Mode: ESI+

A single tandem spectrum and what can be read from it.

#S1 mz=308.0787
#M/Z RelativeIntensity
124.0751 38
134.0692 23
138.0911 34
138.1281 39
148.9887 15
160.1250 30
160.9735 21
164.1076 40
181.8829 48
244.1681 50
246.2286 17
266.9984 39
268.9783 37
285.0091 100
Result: Small ions: 164.1076 C10H14NO+, 138.1281 C9H16N+, 138.0911 C8H12NO+. Formula: undetermined. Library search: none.
